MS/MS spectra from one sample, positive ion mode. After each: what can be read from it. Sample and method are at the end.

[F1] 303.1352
81.034;8.03 "C5H5O+"
85.028;6.69 "C4H5O2+"
99.045;6.27 "C5H7O2+"
100.076;49.90 "C5H10NO+"
101.060;44.90 "C5H9O2+"
102.091;19.74 "C5H12NO+"
123.118;5.77
127.039;7.84 "C6H7O3+"
244.058;19.25
303.136;100.00 "precursor"
Call: Best ion formula, uncertain: C13H23N2O4S+. (p = 0.66). Retention 0.7 min.

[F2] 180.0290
81.034;21.86 "C5H5O+"
96.044;67.09 "C5H6NO+"
112.076;12.21
135.031;9.52 "C7H5NO2+•"
136.039;62.99 "C7H6NO2+"
152.034;41.77 "C7H6NO3+"
163.039;11.71
164.034;79.69
164.107;14.33
180.029;100.00 "precursor"
Call: Ion formula C8H6NO4+; adduct and structure open. (p = 0.98). Retention 0.7 min.
Candidates, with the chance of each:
- 7-hydroxy-4H-1,4-benzoxazine-2,3-dione, O=c1[nH]c2ccc(O)cc2oc1=O as [M+H]+: 0.09
- TRIBOA, O=C1C(O)Oc2cc(O)ccc2N1O as [M+H-H2O]+: 0.06
- not listed: 0.85

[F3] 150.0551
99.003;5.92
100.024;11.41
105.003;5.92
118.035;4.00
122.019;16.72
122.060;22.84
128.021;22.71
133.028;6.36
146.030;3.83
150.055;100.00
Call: C8H8NO2+; most likely C8H7NO2 as [M+H]+. No structure assigned. Retention 0.6 min.

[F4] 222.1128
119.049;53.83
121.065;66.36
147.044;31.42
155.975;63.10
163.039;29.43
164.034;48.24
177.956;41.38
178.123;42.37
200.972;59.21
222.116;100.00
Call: Losses from the precursor: CO2 to 178.123, C3H9N to 163.039. Retention 0.7 min.

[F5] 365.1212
100.077;2.67
185.042;8.70 "C6H10NaO5+"
192.036;3.78
203.053;14.53 "C6H12NaO6+"
204.027;4.75 "C7H8O7+•"
215.026;2.20
219.021;1.24
235.147;2.48
337.115;3.32
365.121;100.00 "precursor"
Call: Best ion formula, uncertain: C16H22NaO8+. This scan alone may not settle the call. (p = 0.80). Retention 0.6 min.

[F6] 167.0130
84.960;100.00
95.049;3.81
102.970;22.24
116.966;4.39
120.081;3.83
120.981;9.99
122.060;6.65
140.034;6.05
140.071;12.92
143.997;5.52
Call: Reads as inorganic or metal-containing ion. (p = 0.80). Retention 0.7 min.

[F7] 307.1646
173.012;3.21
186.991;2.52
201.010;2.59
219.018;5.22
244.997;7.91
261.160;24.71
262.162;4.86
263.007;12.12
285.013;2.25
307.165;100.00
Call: Likely calcium adduct ion: CaC10H27N4O4+. (p = 0.60). Retention 0.6 min.

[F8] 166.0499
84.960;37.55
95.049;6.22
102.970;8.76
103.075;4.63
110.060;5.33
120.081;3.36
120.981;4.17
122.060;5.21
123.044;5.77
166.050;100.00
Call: Best ion formula, uncertain: C8H8NO3+. May be an in-source fragment. Retention 0.7 min.

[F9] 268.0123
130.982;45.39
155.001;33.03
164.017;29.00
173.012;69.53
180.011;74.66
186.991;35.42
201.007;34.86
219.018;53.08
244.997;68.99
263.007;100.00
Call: Not annotated. Retention 0.7 min.

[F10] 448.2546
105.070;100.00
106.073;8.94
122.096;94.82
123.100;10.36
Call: Low-mass fragments fit 122.096 C8H12N+, 105.070 C8H9+. Retention 0.7 min.

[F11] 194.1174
107.050;5.23
135.044;56.05 "C8H7O2+"
136.076;5.30 "C8H10NO+"
150.055;18.98 "C8H8NO2+"
153.055;6.34
166.050;17.72
170.976;5.18
172.953;5.12
178.050;27.86
194.118;100.00 "precursor"
Call: C11H16NO2+; most likely C11H15NO2 as [M+H]+. No structure assigned. (p = 0.70). Retention 0.7 min.

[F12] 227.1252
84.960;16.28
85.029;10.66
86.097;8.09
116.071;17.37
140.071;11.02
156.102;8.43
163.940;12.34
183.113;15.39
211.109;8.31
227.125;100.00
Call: Low-mass fragments fit 156.102 C8H14NO2+. Retention 0.8 min.

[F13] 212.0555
110.060;54.00 "C6H8NO+"
111.044;36.82 "C6H7O2+"
111.065;4.39
138.055;74.17 "C7H8NO2+"
139.039;100.00 "C7H7O3+"
139.060;6.66
140.042;9.79
164.034;6.52 "C8H6NO3+"
166.050;29.57 "C8H8NO3+"
181.134;5.86
Call: [M+H]+ of C9H9NO5, probably DIMBOA, COc1ccc2c(c1)OC(O)C(=O)N2O. (p = 0.73). Retention 0.6 min.
Candidates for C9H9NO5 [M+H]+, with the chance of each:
- DIMBOA, COc1ccc2c(c1)OC(O)C(=O)N2O: 0.73
- 2,5-dihydroxy-7-methoxy-4H-1,4-benzoxazin-3-one, COc1cc(O)c2c(c1)OC(O)C(=O)N2: 0.03
- not listed: 0.24

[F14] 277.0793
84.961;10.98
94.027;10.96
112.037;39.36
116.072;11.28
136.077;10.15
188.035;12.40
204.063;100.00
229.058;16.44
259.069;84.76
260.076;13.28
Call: Formula candidates: C11H14N2NaO5+, score 0.12. Losses from the precursor: H2O to 259.069. Retention 0.6 min.

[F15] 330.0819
85.029;18.82 "C4H5O2+"
97.028;7.17 "C5H5O2+"
127.039;4.93 "C6H7O3+"
145.050;3.61
150.055;12.49 "C8H8NO2+"
151.059;2.21
152.034;11.29 "C7H6NO3+"
168.029;100.00 "C7H6NO4+"
169.033;9.36
210.040;3.41
Call: C13H16NO9+; most likely C13H15NO9 as [M+H]+. No structure assigned. (p = 0.82). Retention 0.6 min.

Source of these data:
Source: Zea mays with Bacillus subtilis
Mass spectrometer: Q-Exactive
Preparation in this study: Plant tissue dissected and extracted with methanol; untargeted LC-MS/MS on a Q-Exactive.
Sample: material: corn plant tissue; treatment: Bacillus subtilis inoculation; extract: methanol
Title: Corn-Bacillus Interaction V
